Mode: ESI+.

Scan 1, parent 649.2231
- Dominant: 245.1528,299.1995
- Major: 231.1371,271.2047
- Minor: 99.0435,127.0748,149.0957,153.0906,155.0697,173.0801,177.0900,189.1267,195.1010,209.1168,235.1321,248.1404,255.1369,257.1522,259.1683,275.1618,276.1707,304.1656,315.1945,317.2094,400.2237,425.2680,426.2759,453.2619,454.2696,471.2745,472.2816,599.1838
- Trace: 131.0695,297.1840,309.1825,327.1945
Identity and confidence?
Small ions: 173.0801 C8H13O4+, 155.0697 C8H11O3+, 153.0906 C9H13O2+, 149.0957 C10H13O+, 127.0748 C7H11O2+, 99.0435 C5H7O2+. No confident formula. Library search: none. RT = 11.0 min

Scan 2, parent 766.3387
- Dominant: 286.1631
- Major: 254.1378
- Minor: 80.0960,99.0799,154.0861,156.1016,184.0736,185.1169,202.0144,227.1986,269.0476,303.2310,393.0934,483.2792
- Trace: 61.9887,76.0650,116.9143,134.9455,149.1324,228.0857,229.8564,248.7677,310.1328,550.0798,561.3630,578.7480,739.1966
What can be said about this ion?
Small ions: 156.1016 C8H14NO2+, 154.0861 C8H12NO2+, 99.0799 C6H11O+. No confident formula. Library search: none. RT = 11.1 min

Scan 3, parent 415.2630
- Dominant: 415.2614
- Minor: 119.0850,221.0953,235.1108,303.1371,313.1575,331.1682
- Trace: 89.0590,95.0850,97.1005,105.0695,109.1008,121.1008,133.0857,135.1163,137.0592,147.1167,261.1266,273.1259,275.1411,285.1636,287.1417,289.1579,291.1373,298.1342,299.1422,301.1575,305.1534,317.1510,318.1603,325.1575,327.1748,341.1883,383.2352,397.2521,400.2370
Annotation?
Tentative composition C29H35O2+. Confidence 0.87. RT = 11.2 min.
Fragment ions: m/z 95.0850 C7H11+; m/z 97.1005 C7H13+; m/z 105.0695 C8H9+; m/z 109.1008 C8H13+; m/z 119.0850 C9H11+; m/z 121.1008 C9H13+; m/z 135.1163 C10H15+; m/z 137.0592 C8H9O2+; m/z 147.1167 C11H15+; m/z 221.0953 C16H13O+; m/z 235.1108 C17H15O+; m/z 261.1266 C19H17O+; m/z 273.1259 C20H17O+; m/z 275.1411 C20H19O+; m/z 287.1417 C21H19O+; m/z 289.1579 C21H21O+; m/z 291.1373 C20H19O2+; m/z 298.1342 C22H18O+•; m/z 299.1422 C22H19O+; m/z 301.1575 C22H21O+; m/z 303.1371 C21H19O2+; m/z 305.1534 C21H21O2+; m/z 313.1575 C23H21O+; m/z 318.1603 C22H22O2+•; m/z 331.1682 C23H23O2+; m/z 341.1883 C25H25O+; m/z 383.2352 C28H31O+; m/z 397.2521 C29H33O+; m/z 400.2370 C28H32O2+•; m/z 415.2614 C29H35O2+ (precursor)

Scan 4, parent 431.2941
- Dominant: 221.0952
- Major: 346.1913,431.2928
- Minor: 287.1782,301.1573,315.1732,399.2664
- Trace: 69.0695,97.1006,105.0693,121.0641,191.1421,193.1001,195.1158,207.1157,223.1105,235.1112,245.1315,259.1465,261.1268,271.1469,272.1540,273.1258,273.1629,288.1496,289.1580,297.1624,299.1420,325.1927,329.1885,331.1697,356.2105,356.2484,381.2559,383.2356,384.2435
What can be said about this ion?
Mass differences fit CH4O to 399.2664. Ranked ion formulas (unconfirmed): C30H39O2+ (score 0.89, explains 96%); C22H43N2O4S+ (score 0.10, explains 90%). If C30H39O2+: assigned ions: 399.2664 C29H35O+, 383.2356 C28H31O+, 315.1732 C23H23O+, 301.1573 C22H21O+, 287.1782 C22H23+, 221.0952 C16H13O+, 69.0695 C5H9+. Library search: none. RT = 11.2 min

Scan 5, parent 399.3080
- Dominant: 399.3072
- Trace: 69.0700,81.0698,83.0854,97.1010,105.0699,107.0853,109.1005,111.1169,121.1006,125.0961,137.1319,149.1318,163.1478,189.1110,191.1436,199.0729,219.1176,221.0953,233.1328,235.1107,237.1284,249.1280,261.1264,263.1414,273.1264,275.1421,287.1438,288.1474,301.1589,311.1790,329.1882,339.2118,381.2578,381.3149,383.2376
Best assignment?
Composition C21H44NaO5+; not identified further. This ion alone may not settle the call. RT = 11.3 min

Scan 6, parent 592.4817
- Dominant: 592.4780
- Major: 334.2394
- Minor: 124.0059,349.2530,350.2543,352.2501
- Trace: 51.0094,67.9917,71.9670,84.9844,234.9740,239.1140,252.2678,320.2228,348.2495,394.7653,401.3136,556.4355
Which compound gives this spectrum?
Tentative composition C34H65NNaO5+. What was isolated is the M+2 isotope of that ion. RT = 13.9 min

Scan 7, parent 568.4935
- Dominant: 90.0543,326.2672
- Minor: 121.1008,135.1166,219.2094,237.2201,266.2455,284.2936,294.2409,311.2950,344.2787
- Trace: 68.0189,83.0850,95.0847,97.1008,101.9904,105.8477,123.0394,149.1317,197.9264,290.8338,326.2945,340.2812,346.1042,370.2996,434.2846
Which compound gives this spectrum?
C34H66NO5+; most likely C34H65NO5 as [M+H]+. No structure assigned. Likely class: Carboxylic acids and derivatives. Confidence 0.97. RT = 13.9 min.
Structure candidates for C34H65NO5 [M+H]+, most likely first: COC(=O)CNC(=O)CC(CCCCCCCCCCC(C)C)OC(=O)CCCCCCCCCCCC(C)C (in silico): 0.08; CCCCCCCCCCCCCC(CC(=O)NCC(=O)OC)OC(=O)CCCCCCCCCCCC(C)C (in silico): 0.07; something else: 0.85
Fragment ions: m/z 83.0850 C6H11+; m/z 90.0543 C3H8NO2+; m/z 97.1008 C7H13+; m/z 121.1008 C9H13+; m/z 135.1166 C10H15+; m/z 219.2094 C16H27+; m/z 237.2201 C16H29O+; m/z 284.2936 C18H38NO+; m/z 294.2409 C18H32NO2+; m/z 326.2672 C19H36NO3+; m/z 344.2787 C19H38NO4+

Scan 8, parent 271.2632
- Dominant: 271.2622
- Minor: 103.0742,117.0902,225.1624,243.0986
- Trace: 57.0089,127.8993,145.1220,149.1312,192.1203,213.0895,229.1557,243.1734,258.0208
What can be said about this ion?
C17H35O2+; most likely C17H34O2 as [M+H]+. No structure assigned. RT = 15.2 min

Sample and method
Source given for the study: environmental samples
Acquired on: LTQ Orbitrap Elite
Material: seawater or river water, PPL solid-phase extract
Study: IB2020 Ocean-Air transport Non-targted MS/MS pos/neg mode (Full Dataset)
